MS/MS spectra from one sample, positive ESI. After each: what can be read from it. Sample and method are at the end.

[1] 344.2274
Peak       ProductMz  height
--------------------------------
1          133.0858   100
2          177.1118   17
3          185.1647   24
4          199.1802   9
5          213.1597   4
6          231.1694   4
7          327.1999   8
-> Low-mass fragments fit 133.0858 C6H13O3+. Possible markers: 133.0858 (polyethylene glycol unit). It comes off at 1.6 min.

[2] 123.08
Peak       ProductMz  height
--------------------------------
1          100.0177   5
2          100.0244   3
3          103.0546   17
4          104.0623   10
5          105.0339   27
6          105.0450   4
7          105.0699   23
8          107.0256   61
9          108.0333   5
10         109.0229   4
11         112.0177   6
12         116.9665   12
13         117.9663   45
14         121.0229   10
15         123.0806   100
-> Low-mass fragments fit 105.0699 C8H9+. It comes off at 1.7 min.

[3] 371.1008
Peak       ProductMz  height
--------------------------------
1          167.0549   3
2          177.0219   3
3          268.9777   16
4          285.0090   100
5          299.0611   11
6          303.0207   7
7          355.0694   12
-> Likely siloxane background ion. It comes off at 1.7 min.

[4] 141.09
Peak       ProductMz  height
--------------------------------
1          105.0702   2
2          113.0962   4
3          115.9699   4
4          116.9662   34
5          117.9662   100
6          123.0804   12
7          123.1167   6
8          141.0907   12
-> Low-mass fragments fit 123.0804 C8H11O+. It comes off at 1.7 min.

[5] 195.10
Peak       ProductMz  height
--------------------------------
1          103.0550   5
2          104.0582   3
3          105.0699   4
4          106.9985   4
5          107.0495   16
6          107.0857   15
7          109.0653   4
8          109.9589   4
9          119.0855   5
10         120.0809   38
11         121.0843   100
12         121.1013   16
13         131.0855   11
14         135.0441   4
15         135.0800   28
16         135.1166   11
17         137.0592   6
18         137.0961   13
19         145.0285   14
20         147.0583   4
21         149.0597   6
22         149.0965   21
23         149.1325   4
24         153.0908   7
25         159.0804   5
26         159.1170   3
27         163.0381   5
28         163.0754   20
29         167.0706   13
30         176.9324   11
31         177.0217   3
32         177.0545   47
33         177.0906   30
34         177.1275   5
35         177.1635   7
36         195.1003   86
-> Low-mass fragments fit 167.0706 C9H11O3+, 149.0965 C10H13O+, 137.0961 C9H13O+, 135.1166 C10H15+, 135.0800 C9H11O+, 131.0855 C10H11+, 120.0809 C8H10N+, 107.0857 C8H11+, 107.0495 C7H7O+. Possible markers: 120.0809 (phenylalanine immonium). It comes off at 1.7 min.

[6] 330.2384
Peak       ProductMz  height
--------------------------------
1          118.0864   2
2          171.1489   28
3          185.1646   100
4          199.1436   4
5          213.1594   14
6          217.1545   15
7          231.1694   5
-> Low-mass fragments fit 171.1489 C9H19N2O+. It comes off at 1.8 min.

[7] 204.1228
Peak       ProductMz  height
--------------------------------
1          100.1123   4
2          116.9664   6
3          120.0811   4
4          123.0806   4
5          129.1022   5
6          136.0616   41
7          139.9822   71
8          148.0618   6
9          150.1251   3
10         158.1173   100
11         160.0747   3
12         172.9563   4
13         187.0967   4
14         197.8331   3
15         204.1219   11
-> Low-mass fragments fit 158.1173 C8H16NO2+, 148.0618 C6H6N5+, 136.0616 C5H6N5+. Possible markers: 136.0616 (protonated adenine). It comes off at 1.8 min.

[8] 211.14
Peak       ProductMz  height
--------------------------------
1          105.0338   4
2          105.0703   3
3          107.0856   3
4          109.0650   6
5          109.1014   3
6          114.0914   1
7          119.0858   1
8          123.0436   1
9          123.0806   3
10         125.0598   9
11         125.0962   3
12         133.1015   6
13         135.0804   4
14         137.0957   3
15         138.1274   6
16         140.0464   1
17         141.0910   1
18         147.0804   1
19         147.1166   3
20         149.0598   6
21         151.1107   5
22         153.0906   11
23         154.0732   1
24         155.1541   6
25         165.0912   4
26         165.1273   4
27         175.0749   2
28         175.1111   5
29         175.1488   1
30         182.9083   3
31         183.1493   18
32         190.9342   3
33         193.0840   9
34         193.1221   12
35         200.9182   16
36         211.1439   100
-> Low-mass fragments fit 155.1541 C9H19N2+, 138.1274 C9H16N+, 114.0914 C6H12NO+. It comes off at 1.8 min.

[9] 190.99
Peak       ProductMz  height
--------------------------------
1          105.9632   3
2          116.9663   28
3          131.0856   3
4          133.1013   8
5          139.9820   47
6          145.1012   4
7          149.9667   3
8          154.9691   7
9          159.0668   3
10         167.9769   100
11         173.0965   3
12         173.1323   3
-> Likely inorganic or metal-containing ion. It comes off at 1.8 min.

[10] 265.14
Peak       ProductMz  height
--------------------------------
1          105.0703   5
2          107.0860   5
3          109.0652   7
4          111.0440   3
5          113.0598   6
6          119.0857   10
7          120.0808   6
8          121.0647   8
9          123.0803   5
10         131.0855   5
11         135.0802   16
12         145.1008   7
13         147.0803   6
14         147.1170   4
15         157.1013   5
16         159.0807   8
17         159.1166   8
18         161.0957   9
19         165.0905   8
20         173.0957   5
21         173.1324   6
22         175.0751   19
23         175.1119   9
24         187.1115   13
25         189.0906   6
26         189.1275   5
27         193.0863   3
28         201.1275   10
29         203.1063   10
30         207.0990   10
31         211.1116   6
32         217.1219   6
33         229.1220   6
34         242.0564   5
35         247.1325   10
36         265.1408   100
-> Low-mass fragments fit 123.0803 C8H11O+, 113.0598 C6H9O2+, 111.0440 C6H7O2+, 109.0652 C7H9O+, 107.0860 C8H11+. It comes off at 1.9 min.

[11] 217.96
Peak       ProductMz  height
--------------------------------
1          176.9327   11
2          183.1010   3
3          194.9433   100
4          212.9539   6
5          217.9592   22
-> Likely inorganic or metal-containing ion. It comes off at 1.9 min.

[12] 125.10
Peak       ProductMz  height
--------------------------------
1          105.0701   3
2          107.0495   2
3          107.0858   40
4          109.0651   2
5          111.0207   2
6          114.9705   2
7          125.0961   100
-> Not annotated. It comes off at 1.9 min.

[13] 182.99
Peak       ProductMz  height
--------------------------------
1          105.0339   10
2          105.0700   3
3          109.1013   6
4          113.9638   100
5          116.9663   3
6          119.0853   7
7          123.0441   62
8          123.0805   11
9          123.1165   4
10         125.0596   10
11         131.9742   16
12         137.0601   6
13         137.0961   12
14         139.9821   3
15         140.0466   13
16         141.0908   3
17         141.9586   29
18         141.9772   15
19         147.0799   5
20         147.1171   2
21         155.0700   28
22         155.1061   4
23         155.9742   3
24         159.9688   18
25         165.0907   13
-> Likely inorganic or metal-containing ion. This scan alone may not settle the call. It comes off at 1.9 min.

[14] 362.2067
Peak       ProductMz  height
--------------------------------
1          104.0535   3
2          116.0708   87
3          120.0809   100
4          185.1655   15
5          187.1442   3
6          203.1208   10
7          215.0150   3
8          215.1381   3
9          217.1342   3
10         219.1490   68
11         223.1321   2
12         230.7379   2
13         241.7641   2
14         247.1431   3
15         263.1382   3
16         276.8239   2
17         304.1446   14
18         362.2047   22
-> Low-mass fragments fit 120.0809 C8H10N+, 116.0708 C5H10NO2+. Possible markers: 120.0809 (phenylalanine immonium). It comes off at 1.9 min.

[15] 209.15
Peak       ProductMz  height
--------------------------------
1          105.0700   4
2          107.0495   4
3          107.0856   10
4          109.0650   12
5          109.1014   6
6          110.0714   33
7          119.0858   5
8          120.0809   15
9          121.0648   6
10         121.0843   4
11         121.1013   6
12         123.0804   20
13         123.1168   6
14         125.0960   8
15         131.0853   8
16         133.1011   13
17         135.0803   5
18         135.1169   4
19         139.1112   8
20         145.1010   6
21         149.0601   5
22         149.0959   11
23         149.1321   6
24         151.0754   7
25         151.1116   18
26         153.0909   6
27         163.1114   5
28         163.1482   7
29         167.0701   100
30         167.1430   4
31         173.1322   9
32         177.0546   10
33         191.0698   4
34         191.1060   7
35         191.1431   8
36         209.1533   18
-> Low-mass fragments fit 110.0714 C5H8N3+. Possible markers: 110.0714 (histidine immonium). It comes off at 1.9 min.

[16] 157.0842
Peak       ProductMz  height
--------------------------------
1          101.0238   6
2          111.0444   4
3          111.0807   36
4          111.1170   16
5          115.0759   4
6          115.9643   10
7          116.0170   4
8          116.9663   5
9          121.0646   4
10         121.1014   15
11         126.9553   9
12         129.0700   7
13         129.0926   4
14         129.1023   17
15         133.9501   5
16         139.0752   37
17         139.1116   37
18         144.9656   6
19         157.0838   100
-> Low-mass fragments fit 115.0759 C6H11O2+, 111.0807 C7H11O+, 111.0444 C6H7O2+. It comes off at 1.9 min.

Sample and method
Organisms in the study include: Homo sapiens, Felis catus
Mass spectrometer: qExactive
Study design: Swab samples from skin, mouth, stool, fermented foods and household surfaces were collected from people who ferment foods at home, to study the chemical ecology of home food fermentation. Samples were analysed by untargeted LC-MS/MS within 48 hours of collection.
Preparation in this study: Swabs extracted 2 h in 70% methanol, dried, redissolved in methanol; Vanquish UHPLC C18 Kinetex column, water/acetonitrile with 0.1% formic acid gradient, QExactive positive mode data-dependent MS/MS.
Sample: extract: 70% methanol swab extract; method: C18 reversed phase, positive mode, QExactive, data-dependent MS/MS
Title: Fermentation Festival Samples GNPS
